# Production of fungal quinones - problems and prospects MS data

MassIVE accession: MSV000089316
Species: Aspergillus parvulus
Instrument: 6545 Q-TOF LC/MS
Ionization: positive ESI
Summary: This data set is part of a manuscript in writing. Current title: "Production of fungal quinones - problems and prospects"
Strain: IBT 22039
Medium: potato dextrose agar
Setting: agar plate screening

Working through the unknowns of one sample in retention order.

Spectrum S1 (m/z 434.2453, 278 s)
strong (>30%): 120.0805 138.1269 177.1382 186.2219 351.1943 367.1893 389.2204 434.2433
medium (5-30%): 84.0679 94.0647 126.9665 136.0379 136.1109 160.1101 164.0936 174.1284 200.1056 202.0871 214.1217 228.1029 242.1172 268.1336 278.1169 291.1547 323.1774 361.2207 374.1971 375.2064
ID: Neutral losses: CH3NO to 389.2204. By mass alone: 160.1101 C11H14N+, 138.1269 C9H16N+, 136.1109 C9H14N+, 120.0805 C8H10N+, 94.0647 C6H8N+. Possible markers: 120.0805 (phenylalanine immonium). No confident formula. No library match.

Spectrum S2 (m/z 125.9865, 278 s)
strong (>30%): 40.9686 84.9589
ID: Likely inorganic or metal-containing ion. Confidence 0.80.

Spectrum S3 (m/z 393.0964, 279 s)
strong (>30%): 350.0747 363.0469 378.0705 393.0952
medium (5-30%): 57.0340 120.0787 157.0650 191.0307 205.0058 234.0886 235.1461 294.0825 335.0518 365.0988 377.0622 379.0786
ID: Best ion formula, uncertain: C20H16F3O5+. Confidence 0.55.
Annotated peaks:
- m/z 393.0952 precursor
- m/z 378.0705 C19H13F3O5+•
- m/z 377.0622 C19H12F3O5+
- m/z 365.0988 C19H16F3O4+
- m/z 363.0469 C18H10F3O5+
- m/z 350.0747 C18H13F3O4+•
- m/z 335.0518 C17H10F3O4+
- m/z 191.0307 C8H6F3O2+
- m/z 57.0340 C3H5O+
Structure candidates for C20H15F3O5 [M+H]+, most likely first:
- 0.10 COc1cc(OC)c2c(=O)cc(C=Cc3ccc(OC(F)(F)F)cc3)oc2c1
- 0.90 something else

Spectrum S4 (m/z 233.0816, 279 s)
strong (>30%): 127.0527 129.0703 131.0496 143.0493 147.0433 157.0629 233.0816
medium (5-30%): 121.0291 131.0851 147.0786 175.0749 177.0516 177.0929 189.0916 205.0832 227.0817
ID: Neutral losses: CO to 205.0832, C3H2O3 to 147.0786. By mass alone: 131.0851 C10H11+, 127.0527 C10H7+. No confident formula. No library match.

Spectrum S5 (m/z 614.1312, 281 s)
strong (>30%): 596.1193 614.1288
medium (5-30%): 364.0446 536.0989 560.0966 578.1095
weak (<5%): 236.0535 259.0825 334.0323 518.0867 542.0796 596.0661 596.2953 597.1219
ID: Tentative formulas, best first: C26H26F2NO14+ 0.33. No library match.

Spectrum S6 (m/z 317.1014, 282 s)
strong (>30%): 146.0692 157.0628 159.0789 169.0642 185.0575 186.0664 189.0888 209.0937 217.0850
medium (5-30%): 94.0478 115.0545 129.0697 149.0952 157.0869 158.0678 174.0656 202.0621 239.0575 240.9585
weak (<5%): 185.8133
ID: Best ion formula, uncertain: C15H18NaO6+. Confidence 0.54.
Annotated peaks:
- m/z 217.0850 C13H13O3+
- m/z 202.0621 C12H10O3+•
- m/z 189.0888 C12H13O2+
- m/z 186.0664 C12H10O2+•
- m/z 185.0575 C12H9O2+
- m/z 174.0656 C11H10O2+•
- m/z 169.0642 C12H9O+
- m/z 159.0789 C11H11O+
- m/z 157.0628 C11H9O+
- m/z 149.0952 C10H13O+
- m/z 129.0697 C10H9+
Structure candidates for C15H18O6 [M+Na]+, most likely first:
- 0.10 COC(=O)C12CCC1(C(=O)OC)C1(C)OC(=O)C=C(C)C12
- 0.90 something else

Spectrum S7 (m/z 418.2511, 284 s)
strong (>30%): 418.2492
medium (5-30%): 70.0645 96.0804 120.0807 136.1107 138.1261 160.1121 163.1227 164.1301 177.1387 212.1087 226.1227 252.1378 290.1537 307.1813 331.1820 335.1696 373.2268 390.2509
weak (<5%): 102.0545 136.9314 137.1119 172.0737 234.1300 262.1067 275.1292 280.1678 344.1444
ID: Neutral losses: CO to 390.2509. By mass alone: 138.1261 C9H16N+, 136.1107 C9H14N+, 120.0807 C8H10N+, 102.0545 C4H8NO2+, 96.0804 C6H10N+, 70.0645 C4H8N+. Possible markers: 120.0807 (phenylalanine immonium), 70.0645 (proline immonium). No confident formula. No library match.

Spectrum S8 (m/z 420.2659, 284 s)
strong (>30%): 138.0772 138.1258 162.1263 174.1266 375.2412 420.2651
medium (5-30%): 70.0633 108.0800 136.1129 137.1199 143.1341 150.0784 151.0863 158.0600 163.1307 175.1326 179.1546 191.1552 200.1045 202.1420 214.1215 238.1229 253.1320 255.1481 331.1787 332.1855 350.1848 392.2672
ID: Neutral losses: CO to 392.2672, CH3NO to 375.2412. By mass alone: 174.1266 C12H16N+, 162.1263 C11H16N+, 108.0800 C7H10N+. No confident formula. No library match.

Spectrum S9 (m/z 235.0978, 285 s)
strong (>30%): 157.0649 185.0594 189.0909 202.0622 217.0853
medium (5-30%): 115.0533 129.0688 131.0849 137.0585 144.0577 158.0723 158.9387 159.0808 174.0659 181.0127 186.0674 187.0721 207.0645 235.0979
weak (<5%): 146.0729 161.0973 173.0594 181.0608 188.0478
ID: Ion C13H15O4+, likely [M+H]+ of C13H14O4; structure open. Confidence 0.80.
Annotated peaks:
- m/z 217.0853 C13H13O3+
- m/z 207.0645 C11H11O4+
- m/z 202.0622 C12H10O3+•
- m/z 185.0594 C12H9O2+
- m/z 174.0659 C11H10O2+•
- m/z 173.0594 C11H9O2+
- m/z 137.0585 C8H9O2+
- m/z 131.0849 C10H11+
- m/z 129.0688 C10H9+
- m/z 115.0533 C9H7+

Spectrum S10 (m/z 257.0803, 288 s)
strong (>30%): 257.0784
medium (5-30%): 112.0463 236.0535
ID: Best ion formula, uncertain: C13H14NaO4+. This scan alone may not settle the call.

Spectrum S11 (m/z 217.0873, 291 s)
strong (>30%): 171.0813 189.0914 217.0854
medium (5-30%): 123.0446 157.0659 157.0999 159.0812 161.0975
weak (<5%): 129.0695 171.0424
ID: Best ion formula, uncertain: C13H13O3+. This scan alone may not settle the call.

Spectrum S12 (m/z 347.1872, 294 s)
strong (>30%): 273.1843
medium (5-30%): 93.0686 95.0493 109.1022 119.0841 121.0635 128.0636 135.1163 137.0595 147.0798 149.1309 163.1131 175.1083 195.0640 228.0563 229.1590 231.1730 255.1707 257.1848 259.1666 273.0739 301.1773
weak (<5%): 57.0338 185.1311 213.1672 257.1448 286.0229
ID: Ion C20H27O5+, likely [M+H]+ of C20H26O5; structure open. Confidence 0.76.
Annotated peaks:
- m/z 301.1773 C19H25O3+
- m/z 273.1843 C18H25O2+
- m/z 259.1666 C17H23O2+
- m/z 231.1730 C16H23O+
- m/z 195.0640 C10H11O4+
- m/z 185.1311 C14H17+
- m/z 149.1309 C11H17+
- m/z 147.0798 C10H11O+
- m/z 137.0595 C8H9O2+
- m/z 135.1163 C10H15+
- m/z 121.0635 C8H9O+
- m/z 119.0841 C9H11+
- m/z 95.0493 C6H7O+
- m/z 93.0686 C7H9+
- m/z 57.0338 C3H5O+

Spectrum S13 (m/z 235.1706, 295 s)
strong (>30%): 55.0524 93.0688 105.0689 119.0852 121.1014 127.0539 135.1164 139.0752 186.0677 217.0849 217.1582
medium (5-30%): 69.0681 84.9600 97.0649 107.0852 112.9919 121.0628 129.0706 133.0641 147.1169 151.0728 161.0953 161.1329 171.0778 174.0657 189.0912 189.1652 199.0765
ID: Ion formula C15H23O2+; adduct and structure open.

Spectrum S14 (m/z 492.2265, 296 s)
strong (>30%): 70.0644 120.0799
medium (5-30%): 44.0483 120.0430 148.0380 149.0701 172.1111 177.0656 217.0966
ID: Best ion formula, uncertain: C26H30N5O5+. Confidence 0.68.
Annotated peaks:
- m/z 217.0966 C12H13N2O2+
- m/z 177.0656 C9H9N2O2+
- m/z 172.1111 C12H14N+
- m/z 149.0701 C8H9N2O+
- m/z 148.0380 C8H6NO2+
- m/z 120.0799 C8H10N+
- m/z 120.0430 C7H6NO+
- m/z 70.0644 C4H8N+
- m/z 44.0483 C2H6N+

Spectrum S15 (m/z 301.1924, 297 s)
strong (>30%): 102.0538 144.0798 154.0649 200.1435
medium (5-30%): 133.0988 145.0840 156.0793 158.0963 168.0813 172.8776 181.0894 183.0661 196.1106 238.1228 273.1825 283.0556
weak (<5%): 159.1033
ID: Best ion formula, uncertain: C18H25N2O2+.
